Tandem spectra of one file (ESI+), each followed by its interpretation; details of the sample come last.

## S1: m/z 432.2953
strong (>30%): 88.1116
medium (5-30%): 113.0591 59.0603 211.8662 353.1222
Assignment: Best ion formula, uncertain: C22H42NO7+. This scan alone may not settle the call. Confidence 0.87. The spectrum may be mixed. It comes off at 9 s. CE 30.

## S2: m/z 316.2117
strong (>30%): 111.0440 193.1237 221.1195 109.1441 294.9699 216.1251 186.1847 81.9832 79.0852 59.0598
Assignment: The ion is C16H30NO5+. This scan alone may not settle the call. Much of the strong signal is not assigned to this ion. The spectrum may be mixed. It comes off at 9 s. CE 30.

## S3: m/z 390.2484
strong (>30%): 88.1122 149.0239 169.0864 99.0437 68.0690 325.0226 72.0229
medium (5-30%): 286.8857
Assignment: Best ion formula, uncertain: C19H36NO7+. This scan alone may not settle the call. Confidence 0.85. It comes off at 9 s. CE 30.

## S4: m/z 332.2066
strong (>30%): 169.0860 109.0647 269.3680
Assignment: Fragments: 169.0860 C9H13O3+, 109.0647 C7H9O+. Best ion formula, uncertain: C16H30NO6+. Confidence 0.66. It comes off at 9 s. CE 30.

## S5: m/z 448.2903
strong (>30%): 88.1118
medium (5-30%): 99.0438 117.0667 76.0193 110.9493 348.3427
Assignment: Fragments with one fitting formula: 99.0438 C5H7O2+, 88.1118 C5H14N+. Formula candidates: C22H42NO8+ (50% of fragment height). It comes off at 9 s. CE 30.

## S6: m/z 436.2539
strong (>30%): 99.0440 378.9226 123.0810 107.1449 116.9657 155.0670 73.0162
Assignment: The ion is C20H38NO9+. This scan alone may not settle the call. Much of the strong signal is not assigned to this ion. It comes off at 9 s. CE 30.

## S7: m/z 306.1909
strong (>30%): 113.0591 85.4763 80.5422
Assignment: The ion is C14H28NO6+. This scan alone may not settle the call. Confidence 0.97. It comes off at 9 s. CE 30.

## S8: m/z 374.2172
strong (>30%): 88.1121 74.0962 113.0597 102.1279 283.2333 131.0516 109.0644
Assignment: Best ion formula, uncertain: C18H32NO7+. This scan alone may not settle the call. Confidence 0.73. The spectrum may be mixed. It comes off at 9 s. CE 30.

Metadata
Organism or sample type: Caenorhabditis elegans
MS platform: Thermo Orbitrap ID-X Tribrid
Sample: genotype: osm-8(dr170) ptr-23(dr180) double mutant; medium: NGM plates with OP50, 51 mM NaCl; time: day 1 adult; method: positive mode lipidomics, C18; material: whole worms (day 1 adults); chromatography: Reversed phase; Thermo Accucore Vanquish C18+ UHPLC (100 x 2.1mm, 1.5um)
Study: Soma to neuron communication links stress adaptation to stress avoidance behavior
